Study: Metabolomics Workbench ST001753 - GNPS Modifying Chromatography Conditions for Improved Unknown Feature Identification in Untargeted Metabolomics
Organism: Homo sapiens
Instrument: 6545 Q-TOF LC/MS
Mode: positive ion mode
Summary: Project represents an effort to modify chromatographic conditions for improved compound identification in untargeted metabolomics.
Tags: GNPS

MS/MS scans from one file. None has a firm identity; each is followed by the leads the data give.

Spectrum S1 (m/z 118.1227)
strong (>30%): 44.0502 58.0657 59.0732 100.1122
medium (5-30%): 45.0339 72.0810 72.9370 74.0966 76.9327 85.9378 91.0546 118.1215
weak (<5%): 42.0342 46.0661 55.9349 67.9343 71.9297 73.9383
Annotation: [M+H]+ of C6H15NO, probably N,N-Diethylethanolamine, CCN(CC)CCO.
Peak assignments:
- 44.0502 C2H6N+ (loss of C4H10O)
- 45.0339 C2H5O+ (loss of C4H11N)
- 58.0657 C3H8N+ (loss of C3H8O)
- 72.0810 C4H10N+ (loss of C2H6O)
- 74.0966 C4H12N+ (loss of C2H4O)
- 100.1122 C6H14N+ (loss of H2O)
- 118.1215 C6H16NO+ precursor
Possible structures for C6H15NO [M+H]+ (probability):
- N,N-Diethylethanolamine, CCN(CC)CCO (0.79)
- none of these (0.21)

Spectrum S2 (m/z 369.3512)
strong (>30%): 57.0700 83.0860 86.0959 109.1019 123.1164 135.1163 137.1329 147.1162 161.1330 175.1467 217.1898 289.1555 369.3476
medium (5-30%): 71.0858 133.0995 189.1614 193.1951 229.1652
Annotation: Small ions: 147.1162 C11H15+, 135.1163 C10H15+, 123.1164 C9H15+, 86.0959 C5H12N+, 83.0860 C6H11+, 71.0858 C5H11+, 57.0700 C4H9+. Commonly read as 86.0959 (leucine or isoleucine immonium), though other structures fit.

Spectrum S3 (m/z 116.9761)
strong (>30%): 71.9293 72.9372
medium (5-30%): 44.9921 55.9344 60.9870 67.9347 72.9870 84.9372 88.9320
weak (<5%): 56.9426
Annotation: Likely inorganic or metal-containing ion.

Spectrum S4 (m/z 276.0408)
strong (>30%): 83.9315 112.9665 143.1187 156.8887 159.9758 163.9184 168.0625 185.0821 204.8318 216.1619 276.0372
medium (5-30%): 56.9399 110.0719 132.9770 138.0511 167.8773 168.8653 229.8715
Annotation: Likely inorganic or metal-containing ion.

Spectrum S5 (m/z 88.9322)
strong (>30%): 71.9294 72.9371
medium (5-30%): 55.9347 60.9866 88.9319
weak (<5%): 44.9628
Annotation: Likely inorganic or metal-containing ion.

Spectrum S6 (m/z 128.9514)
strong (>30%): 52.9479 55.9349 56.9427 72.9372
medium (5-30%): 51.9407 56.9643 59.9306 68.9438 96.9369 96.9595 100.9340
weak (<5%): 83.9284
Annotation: Likely inorganic or metal-containing ion.

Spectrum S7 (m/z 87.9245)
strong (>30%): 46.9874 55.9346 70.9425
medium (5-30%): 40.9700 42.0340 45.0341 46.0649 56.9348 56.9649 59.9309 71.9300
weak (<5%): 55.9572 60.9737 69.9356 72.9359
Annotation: Likely inorganic or metal-containing ion.

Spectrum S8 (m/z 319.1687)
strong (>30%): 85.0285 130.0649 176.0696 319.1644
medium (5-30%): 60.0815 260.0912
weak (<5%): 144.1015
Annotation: Candidate ion formulas, none certain: C14H27N2O4S+ 0.12. Small ions: 130.0649 C9H8N+, 85.0285 C4H5O2+. Commonly read as 130.0649 (indole methylene), 85.0285 (the acylcarnitine marker), though other structures fit.

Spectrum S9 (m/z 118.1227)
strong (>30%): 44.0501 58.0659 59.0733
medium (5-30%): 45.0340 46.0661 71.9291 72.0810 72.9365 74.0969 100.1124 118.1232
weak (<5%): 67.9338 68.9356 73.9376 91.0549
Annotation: Tentatively N,N-Diethylethanolamine, CCN(CC)CCO (C6H15NO, [M+H]+). This spectrum alone may not be enough to confirm it.
Peak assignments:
- 44.0501 C2H6N+ (loss of C4H10O)
- 45.0340 C2H5O+ (loss of C4H11N)
- 58.0659 C3H8N+ (loss of C3H8O)
- 72.0810 C4H10N+ (loss of C2H6O)
- 74.0969 C4H12N+ (loss of C2H4O)
- 100.1124 C6H14N+ (loss of H2O)
- 118.1232 C6H16NO+ precursor
Possible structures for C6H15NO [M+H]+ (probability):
- N,N-Diethylethanolamine, CCN(CC)CCO (0.55)
- none of these (0.45)

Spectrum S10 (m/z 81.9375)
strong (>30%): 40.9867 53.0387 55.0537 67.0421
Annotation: No confident match or formula.

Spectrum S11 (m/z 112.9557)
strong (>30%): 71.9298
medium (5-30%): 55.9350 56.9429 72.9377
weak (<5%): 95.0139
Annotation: Likely inorganic or metal-containing ion.

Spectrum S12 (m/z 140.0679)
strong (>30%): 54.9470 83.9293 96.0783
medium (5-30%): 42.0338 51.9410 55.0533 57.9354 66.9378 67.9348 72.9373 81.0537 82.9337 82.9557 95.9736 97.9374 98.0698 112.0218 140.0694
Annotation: Best ion formula, uncertain: C5H11NNaO2+. This spectrum alone may not be enough to confirm it. Much of the strong signal is not assigned to this ion.

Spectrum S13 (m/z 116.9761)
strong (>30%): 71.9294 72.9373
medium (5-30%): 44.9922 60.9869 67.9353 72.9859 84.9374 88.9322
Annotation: Likely inorganic or metal-containing ion.

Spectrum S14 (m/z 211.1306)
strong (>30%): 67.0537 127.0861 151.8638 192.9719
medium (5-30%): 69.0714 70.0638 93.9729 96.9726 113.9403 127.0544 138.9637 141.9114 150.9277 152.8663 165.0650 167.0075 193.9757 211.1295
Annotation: Small ions: 67.0537 C5H7+.

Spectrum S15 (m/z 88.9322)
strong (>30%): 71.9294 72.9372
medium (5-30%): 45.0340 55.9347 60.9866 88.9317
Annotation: Likely inorganic or metal-containing ion.

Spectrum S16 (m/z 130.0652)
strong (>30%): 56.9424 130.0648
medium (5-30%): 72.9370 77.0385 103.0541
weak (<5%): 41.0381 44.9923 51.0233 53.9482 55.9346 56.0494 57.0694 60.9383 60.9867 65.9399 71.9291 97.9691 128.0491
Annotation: Composition C9H8N+; not identified further.

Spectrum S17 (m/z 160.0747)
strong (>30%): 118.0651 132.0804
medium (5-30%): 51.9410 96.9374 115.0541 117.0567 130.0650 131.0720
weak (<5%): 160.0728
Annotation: [M+H]+ of C10H9NO; probably Indole-3-acetaldehyde, O=CCc1c[nH]c2ccccc12 or a near isomer.
Peak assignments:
- 115.0541 C9H7+ (loss of CH3NO)
- 117.0567 C8H7N+•
- 118.0651 C8H8N+ (loss of C2H2O)
- 130.0650 C9H8N+ (loss of CH2O)
- 131.0720 C9H9N+•
- 132.0804 C9H10N+ (loss of CO)
Possible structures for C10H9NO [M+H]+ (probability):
- Indole-3-acetaldehyde, O=CCc1c[nH]c2ccccc12 (0.38)
- none of these (0.62)

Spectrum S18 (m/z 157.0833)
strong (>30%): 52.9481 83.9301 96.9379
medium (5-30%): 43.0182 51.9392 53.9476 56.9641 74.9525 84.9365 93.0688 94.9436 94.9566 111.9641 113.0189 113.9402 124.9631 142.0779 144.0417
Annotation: Likely inorganic or metal-containing ion.

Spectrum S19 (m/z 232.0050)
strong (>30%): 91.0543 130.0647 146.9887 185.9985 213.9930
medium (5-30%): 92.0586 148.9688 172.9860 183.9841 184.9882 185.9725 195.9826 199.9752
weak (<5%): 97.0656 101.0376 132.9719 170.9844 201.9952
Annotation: Precursor loses H2O to 213.9930, 2 H2O to 195.9826, CH2O2 to 185.9985.

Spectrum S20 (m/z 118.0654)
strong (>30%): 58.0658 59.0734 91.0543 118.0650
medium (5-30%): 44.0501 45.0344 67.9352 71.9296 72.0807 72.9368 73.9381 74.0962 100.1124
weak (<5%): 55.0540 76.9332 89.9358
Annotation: Best ion formula, uncertain: C8H8N+. This spectrum alone may not be enough to confirm it.

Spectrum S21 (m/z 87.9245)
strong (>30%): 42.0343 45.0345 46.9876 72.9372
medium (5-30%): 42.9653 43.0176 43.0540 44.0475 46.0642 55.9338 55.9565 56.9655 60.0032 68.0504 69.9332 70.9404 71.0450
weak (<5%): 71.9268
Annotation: Likely inorganic or metal-containing ion.

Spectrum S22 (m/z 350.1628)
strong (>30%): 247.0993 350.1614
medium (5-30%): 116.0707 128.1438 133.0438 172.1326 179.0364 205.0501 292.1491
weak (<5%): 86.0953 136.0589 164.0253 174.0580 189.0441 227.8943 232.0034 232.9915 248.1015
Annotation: Likely formula C18H24ClN3O2 ([M+H]+, ion C18H25ClN3O2+).
Peak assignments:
- 116.0707 C5H10NO2+
- 128.1438 C8H18N+
- 172.1326 C9H18NO2+
- 179.0364 C9H8ClN2+
- 247.0993 C14H16ClN2+
- 350.1614 C18H25ClN3O2+ precursor
Possible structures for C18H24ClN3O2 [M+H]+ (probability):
- CCN(CCCC(C)Nc1ccnc2cccc(Cl)c12)CC(=O)O (in silico) (0.09)
- CC(=O)OCCNCCCC(C)Nc1ccnc2cc(Cl)ccc12 (in silico) (0.05)
- CCN(CCCC(C)Nc1ccnc2cc(Cl)ccc12)CC(=O)O (in silico) (0.05)
- none of these (0.81)

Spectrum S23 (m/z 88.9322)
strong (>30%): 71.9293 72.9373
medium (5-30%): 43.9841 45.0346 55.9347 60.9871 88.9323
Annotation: Likely inorganic or metal-containing ion.

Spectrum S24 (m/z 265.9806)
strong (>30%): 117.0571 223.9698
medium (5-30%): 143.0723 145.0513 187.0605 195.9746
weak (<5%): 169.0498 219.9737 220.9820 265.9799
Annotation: Likely formula C11H8BrNO2 ([M+H]+, ion C11H9BrNO2+).
Peak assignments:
- 117.0571 C8H7N+•
- 143.0723 C10H9N+•
- 195.9746 C8H7BrN+ (loss of C3H2O2)
- 223.9698 C9H7BrNO+ (loss of C2H2O)
- 265.9799 C11H9BrNO2+ precursor

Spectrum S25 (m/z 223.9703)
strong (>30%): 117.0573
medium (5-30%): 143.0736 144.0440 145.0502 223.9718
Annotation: Likely formula C9H6BrNO ([M+H]+, ion C9H7BrNO+). This spectrum alone may not be enough to confirm it.
Peak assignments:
- 117.0573 C8H7N+•
- 144.0440 C9H6NO+ (loss of HBr)
- 223.9718 C9H7BrNO+ precursor
